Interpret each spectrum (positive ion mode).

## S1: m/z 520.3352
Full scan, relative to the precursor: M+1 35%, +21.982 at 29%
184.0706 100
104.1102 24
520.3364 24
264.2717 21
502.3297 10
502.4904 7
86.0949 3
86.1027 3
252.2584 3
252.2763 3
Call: Ion formula probably C26H51NO7P+. This scan alone may not settle the call. Retention 3.0 min.

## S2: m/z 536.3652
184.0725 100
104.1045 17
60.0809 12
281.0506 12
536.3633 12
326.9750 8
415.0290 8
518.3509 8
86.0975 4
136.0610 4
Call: Ion formula C27H55NO7P+; adduct and structure open. This scan alone may not settle the call. Confidence 0.92. Retention 3.0 min.
Assigned peaks: 184.0725 C5H15NO4P+; 136.0610 C4H10NO4+; 86.0975 C5H12N+; 60.0809 C3H10N+

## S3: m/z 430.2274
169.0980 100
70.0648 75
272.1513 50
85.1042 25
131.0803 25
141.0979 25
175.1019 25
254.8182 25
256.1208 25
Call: Low-mass fragments fit 131.0803 C5H11N2O2+, 70.0648 C4H8N+. Commonly read as 70.0648 (proline immonium), though other structures fit. The spectrum may be mixed. Retention 3.0 min.

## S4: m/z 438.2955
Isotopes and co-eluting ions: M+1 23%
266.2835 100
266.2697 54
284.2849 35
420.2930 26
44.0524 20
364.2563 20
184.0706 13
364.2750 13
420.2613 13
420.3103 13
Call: Ion formula probably C21H45NO6P+. Retention 3.0 min.

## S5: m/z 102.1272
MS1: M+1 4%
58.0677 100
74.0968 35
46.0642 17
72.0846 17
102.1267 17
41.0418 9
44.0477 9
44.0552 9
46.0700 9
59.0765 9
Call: Ion formula C6H16N+; adduct and structure open. This scan alone may not settle the call. Some main peaks are unassigned, so the spectrum may be mixed. Retention 3.0 min.

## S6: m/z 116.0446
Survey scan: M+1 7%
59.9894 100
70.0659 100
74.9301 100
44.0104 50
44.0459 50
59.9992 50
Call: Ion formula probably C3H6N3O2+. Possibly formed in the source. Some main peaks are unassigned, so the spectrum may be mixed. Retention 3.0 min.

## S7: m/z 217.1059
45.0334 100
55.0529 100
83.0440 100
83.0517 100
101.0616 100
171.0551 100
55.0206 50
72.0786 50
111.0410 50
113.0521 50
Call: Ion formula probably C10H17O5+. Some main peaks are unassigned, so the spectrum may be mixed. Retention 3.0 min.

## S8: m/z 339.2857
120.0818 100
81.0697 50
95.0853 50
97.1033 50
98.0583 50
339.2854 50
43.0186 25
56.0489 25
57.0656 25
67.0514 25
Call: Low-mass fragments fit 95.0853 C7H11+, 81.0697 C6H9+, 56.0489 C3H6N+, 43.0186 C2H3O+. The spectrum may be mixed. Retention 3.0 min.

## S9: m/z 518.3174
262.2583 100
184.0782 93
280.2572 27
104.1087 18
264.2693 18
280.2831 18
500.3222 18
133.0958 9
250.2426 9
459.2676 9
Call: Ion formula C24H50NNaO7P+; adduct and structure open. Another ion of the same compound would help confirm this. Retention 3.0 min.

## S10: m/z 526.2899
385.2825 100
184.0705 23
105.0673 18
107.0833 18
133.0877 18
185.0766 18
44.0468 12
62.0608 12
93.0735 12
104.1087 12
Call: Ion formula probably C27H45NO7P+. The spectrum may be mixed. Retention 3.0 min.

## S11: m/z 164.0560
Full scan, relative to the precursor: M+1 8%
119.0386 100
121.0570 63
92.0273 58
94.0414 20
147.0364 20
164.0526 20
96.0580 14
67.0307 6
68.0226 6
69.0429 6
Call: Ion formula C6H6N5O+; adduct and structure open. This scan alone may not settle the call. Some main peaks are unassigned, so the spectrum may be mixed. Retention 3.0 min.

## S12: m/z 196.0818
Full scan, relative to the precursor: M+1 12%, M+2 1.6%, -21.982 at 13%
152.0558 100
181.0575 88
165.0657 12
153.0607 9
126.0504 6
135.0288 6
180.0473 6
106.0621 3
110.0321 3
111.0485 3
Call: Ion C7H10N5O2+, likely [M+H]+ of C7H9N5O2; structure open. This scan alone may not settle the call. Confidence 0.74. Retention 3.0 min.
Assigned peaks: 152.0558 C5H6N5O+ (loss of C2H4O); 135.0288 C5H3N4O+ (loss of C2H7NO)

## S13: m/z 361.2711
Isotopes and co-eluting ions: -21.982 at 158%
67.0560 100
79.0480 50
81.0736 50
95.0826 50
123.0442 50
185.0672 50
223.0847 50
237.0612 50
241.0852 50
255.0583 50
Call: Ion formula C23H37O3+; adduct and structure open. This scan alone may not settle the call. Some main peaks are unassigned, so the spectrum may be mixed. Retention 3.0 min.

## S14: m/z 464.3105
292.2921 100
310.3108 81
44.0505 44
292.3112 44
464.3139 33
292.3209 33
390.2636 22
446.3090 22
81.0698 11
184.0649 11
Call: Ion formula probably C23H47NO6P+. This scan alone may not settle the call. Retention 3.0 min.

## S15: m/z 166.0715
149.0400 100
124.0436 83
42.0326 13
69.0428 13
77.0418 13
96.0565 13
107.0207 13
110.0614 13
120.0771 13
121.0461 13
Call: Low-mass fragments fit 42.0326 C2H4N+. Retention 3.0 min.

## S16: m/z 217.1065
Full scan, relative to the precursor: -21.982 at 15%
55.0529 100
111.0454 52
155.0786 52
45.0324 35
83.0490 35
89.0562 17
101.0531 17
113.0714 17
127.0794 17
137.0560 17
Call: Ion formula probably C10H17O5+. Retention 3.1 min.

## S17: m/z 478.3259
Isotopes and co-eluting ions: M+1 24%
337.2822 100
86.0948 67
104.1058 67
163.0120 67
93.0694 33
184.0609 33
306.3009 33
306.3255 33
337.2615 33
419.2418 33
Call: Ion formula C24H49NO6P+; adduct and structure open. This scan alone may not settle the call. Retention 3.1 min.

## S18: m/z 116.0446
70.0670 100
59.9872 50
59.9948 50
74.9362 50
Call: Ion formula probably C3H6N3O2+. Possibly formed in the source. Some main peaks are unassigned, so the spectrum may be mixed. Retention 3.1 min.

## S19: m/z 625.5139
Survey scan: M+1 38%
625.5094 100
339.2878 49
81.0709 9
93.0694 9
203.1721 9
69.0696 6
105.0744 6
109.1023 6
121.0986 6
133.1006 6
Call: Low-mass fragments fit 109.1023 C8H13+, 81.0709 C6H9+, 69.0696 C5H9+. Retention 3.1 min.

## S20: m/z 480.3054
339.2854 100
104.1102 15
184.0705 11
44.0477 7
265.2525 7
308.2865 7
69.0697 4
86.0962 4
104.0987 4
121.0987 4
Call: Ion formula C23H47NO7P+; adduct and structure open. This scan alone may not settle the call. Retention 3.1 min.

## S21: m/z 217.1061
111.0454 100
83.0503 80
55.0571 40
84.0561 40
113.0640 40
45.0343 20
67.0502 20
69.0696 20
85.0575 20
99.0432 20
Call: Ion formula probably C10H17O5+. This scan alone may not settle the call. Retention 3.1 min.

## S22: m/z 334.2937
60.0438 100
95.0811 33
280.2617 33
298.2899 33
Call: Ion formula probably C18H40NO4+. Confidence 0.90. Retention 3.1 min.
Assigned peaks: 280.2617 C18H34NO+ (loss of 3 H2O); 60.0438 C2H6NO+

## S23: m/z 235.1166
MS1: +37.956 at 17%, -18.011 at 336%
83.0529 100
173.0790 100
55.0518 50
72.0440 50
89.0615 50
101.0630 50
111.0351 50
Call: Ion formula C10H19O6+; adduct and structure open. This scan alone may not settle the call. Some main peaks are unassigned, so the spectrum may be mixed. Retention 3.1 min.

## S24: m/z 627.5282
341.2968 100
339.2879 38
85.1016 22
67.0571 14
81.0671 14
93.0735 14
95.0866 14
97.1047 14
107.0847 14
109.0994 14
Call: Low-mass fragments fit 95.0866 C7H11+, 85.1016 C6H13+. Retention 3.1 min.

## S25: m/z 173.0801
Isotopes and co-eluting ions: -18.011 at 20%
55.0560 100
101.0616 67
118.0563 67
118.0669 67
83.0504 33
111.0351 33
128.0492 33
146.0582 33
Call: Ion formula C8H13O4+; adduct and structure open. This scan alone may not settle the call. Some main peaks are unassigned, so the spectrum may be mixed. Retention 3.1 min.

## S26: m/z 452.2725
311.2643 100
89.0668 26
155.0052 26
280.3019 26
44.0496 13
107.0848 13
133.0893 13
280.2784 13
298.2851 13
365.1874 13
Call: Ion formula probably C21H43NO7P+. The spectrum may be mixed. Retention 3.1 min.

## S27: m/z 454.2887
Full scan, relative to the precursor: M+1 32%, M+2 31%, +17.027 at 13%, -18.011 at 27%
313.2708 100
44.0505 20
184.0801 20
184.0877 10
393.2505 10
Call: Ion C21H45NO7P+, likely [M+H]+ of C21H44NO7P; structure open. Likely class: Glycerophospholipids. This scan alone may not settle the call. Confidence 0.83. Retention 3.1 min.
Assigned peaks: 313.2708 C19H37O3+; 44.0505 C2H6N+

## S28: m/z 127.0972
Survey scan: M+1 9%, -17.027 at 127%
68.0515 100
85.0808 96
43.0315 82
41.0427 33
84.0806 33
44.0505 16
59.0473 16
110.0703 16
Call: Ion formula C5H11N4+; adduct and structure open. This scan alone may not settle the call. Some main peaks are unassigned, so the spectrum may be mixed. Retention 3.1 min.

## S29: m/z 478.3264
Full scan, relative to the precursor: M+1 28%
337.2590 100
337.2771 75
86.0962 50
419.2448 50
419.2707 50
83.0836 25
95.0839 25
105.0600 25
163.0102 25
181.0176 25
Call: Ion formula C24H49NO6P+; adduct and structure open. This scan alone may not settle the call. Retention 3.1 min.

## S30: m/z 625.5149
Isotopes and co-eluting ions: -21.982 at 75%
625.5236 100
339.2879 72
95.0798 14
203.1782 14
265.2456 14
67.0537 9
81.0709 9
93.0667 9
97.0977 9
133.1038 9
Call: Ion formula probably C41H69O4+. This scan alone may not settle the call. Confidence 0.69. Retention 3.1 min.
Assigned peaks: 625.5236 C41H69O4+ (precursor); 339.2879 C21H39O3+; 203.1782 C15H23+; 81.0709 C6H9+; 67.0537 C5H7+

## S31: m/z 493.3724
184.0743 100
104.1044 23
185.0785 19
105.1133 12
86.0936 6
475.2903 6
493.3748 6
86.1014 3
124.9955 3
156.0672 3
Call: Ion formula probably C25H54N2O5P+. This scan alone may not settle the call. The spectrum may be mixed. Retention 3.2 min.

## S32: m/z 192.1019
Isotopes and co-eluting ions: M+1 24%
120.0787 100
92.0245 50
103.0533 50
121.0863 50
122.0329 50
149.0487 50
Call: Ion formula probably C11H14NO2+. This scan alone may not settle the call. Some main peaks are unassigned, so the spectrum may be mixed. Retention 3.2 min.

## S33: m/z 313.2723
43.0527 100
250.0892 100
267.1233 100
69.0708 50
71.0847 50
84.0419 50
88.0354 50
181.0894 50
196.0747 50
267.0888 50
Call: Ion formula probably C19H37O3+. This scan alone may not settle the call. Some main peaks are unassigned, so the spectrum may be mixed. The spectrum may be mixed. Retention 3.2 min.

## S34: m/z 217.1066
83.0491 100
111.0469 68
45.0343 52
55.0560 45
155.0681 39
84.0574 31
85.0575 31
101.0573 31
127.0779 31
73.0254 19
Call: Ion formula probably C10H17O5+. Some main peaks are unassigned, so the spectrum may be mixed. Retention 3.2 min.

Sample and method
Species: Homo sapiens
Mass spectrometer: ABI Sciex 6600 TripleTOF
Genotype: wild type
Strain: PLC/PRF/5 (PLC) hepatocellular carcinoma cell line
Material: Cultured cells
Sample: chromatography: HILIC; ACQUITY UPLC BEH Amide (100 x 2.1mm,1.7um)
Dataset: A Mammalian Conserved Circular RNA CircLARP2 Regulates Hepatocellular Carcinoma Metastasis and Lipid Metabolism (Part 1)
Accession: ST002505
